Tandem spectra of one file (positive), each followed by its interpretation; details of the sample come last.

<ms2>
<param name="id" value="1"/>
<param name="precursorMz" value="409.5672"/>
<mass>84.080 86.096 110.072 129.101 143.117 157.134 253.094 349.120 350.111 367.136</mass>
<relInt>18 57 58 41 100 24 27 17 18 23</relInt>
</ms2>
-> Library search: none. No formula scored well. Fragments with one fitting formula: 86.096 C5H12N+, 84.080 C5H10N+. Possible markers: 86.096 (leucine or isoleucine immonium), 84.080 (lysine or pipecolate immonium). Eluted at 244 s.

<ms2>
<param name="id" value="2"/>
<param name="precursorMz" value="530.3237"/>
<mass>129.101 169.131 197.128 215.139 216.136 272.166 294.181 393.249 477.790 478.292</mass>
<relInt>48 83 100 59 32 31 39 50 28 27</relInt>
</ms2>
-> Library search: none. No formula scored well. Eluted at 229 s.

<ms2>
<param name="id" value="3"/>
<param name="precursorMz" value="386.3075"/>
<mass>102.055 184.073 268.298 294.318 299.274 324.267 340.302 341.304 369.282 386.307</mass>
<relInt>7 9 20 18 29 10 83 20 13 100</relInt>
<assignment>"C4H8NO2+" "" "C18H38N+" "" "" "" "C21H42NS+ (loss of CH2O2)" "" "C22H41O2S+ (loss of NH3)" "precursor"</assignment>
</ms2>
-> Best ion formula, uncertain: C22H44NO2S+. Estimated probability 0.69. Eluted at 496 s.

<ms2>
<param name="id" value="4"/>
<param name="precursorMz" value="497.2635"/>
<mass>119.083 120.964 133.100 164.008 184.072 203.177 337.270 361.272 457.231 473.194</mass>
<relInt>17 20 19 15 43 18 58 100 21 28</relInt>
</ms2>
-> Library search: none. No formula scored well. Eluted at 401 s.

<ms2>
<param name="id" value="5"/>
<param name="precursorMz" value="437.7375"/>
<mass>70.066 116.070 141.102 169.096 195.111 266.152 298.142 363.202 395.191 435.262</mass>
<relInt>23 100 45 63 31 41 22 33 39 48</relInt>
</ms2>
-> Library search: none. No formula scored well. Fragments with one fitting formula: 116.070 C5H10NO2+, 70.066 C4H8N+. Possible markers: 70.066 (proline immonium). Eluted at 207 s.

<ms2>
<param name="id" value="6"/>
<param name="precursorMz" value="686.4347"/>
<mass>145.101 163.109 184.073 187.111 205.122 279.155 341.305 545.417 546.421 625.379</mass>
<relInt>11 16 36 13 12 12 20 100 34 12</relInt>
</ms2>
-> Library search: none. No formula scored well. Neutral losses: C2H8NO4P to 545.417. Fragments with one fitting formula: 145.101 C11H13+. Eluted at 530 s.

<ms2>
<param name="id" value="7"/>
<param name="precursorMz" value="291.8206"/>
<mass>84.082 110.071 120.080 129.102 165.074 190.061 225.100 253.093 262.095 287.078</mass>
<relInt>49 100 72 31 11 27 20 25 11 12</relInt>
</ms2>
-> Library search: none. No formula scored well. Fragments with one fitting formula: 84.082 C5H10N+. Possible markers: 84.082 (lysine or pipecolate immonium). Eluted at 216 s.

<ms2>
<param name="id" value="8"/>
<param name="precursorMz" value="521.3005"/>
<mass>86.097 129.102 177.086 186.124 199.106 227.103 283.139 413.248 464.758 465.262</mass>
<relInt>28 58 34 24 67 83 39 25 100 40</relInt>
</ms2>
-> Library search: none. No formula scored well. Fragments with one fitting formula: 86.097 C5H12N+. Possible markers: 86.097 (leucine or isoleucine immonium). Eluted at 222 s.

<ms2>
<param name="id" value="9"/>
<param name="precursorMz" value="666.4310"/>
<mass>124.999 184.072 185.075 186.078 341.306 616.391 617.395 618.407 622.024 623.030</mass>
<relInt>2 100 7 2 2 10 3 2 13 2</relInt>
<assignment>"" "" "" "" "" "C32H59NO8P+ (loss of CH6O2)" "" "" "" ""</assignment>
</ms2>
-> Likely the lipid PC 25:1;O2 (C33H64NO10P, [M+H]+). Estimated probability 0.80. Eluted at 448 s.

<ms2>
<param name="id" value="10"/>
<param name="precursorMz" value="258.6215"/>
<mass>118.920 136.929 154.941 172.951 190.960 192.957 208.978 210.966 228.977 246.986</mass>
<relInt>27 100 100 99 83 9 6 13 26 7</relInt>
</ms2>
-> Reads as inorganic or metal-containing ion. Estimated probability 0.80. Eluted at 401 s.

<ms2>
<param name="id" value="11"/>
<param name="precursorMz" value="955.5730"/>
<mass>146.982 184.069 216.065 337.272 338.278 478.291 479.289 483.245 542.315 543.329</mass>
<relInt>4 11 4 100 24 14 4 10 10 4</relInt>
<assignment>"" "" "C12H10NO3+" "" "" "" "" "" "" ""</assignment>
</ms2>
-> Best ion formula, uncertain: C46H89N2O14P2+. Estimated probability 0.87. Eluted at 402 s.

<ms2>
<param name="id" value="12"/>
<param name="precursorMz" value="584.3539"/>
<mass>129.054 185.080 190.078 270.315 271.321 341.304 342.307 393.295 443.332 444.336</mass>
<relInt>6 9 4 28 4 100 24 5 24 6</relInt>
<assignment>"C6H9O3+" "C9H13O4+" "" "C18H40N+" "" "C21H41O3+" "" "C24H41O4+" "C25H47O6+" ""</assignment>
</ms2>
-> Best ion formula, uncertain: C29H55KNO8+. Another ion of the same compound would help confirm this. Estimated probability 0.76. Eluted at 473 s.

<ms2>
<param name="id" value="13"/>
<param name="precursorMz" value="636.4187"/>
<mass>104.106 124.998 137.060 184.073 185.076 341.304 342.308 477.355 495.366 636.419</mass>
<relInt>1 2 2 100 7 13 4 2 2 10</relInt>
<assignment>"" "" "" "" "" "C21H41O3+" "" "" "" "precursor"</assignment>
</ms2>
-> Ion C32H63NO9P+, likely [M+H]+ of C32H62NO9P; structure open. Estimated probability 0.82. Eluted at 470 s.

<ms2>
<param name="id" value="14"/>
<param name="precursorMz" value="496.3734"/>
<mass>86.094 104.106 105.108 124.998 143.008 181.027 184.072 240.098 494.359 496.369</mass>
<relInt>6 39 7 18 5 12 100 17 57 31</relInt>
<assignment>"" "C5H14NO+" "" "" "" "" "" "C8H19NO5P+" "" "precursor"</assignment>
</ms2>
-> Likely the lipid LPC O-17:0 (C25H54NO6P, [M+H]+). Estimated probability 0.75. Eluted at 451 s.

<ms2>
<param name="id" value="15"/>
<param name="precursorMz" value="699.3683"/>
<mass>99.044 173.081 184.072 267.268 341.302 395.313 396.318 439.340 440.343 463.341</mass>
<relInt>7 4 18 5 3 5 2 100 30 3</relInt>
<assignment>"C5H7O2+" "C8H13O4+" "" "C18H35O+" "" "C24H43O4+" "" "C26H47O5+" "" ""</assignment>
</ms2>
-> Tentatively the lipid PI 23:1;O (C32H59O14P, [M+H]+). Estimated probability 0.79. Eluted at 466 s.

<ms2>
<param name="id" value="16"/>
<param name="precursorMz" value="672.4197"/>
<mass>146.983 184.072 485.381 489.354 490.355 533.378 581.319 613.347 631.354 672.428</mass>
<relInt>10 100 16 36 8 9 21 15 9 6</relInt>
<assignment>"" "" "" "" "" "" "" "C30H55NaO9P+ (loss of C3H9N)" "" ""</assignment>
</ms2>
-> Best ion formula, uncertain: C33H64NNaO9P+. Estimated probability 0.73. Eluted at 484 s.

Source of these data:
Source given for the study: food metagenome
Acquired on: maXis
Material: chuck
Data set: GFOP - subsets - Qemistree
Keywords: food, global foodomics
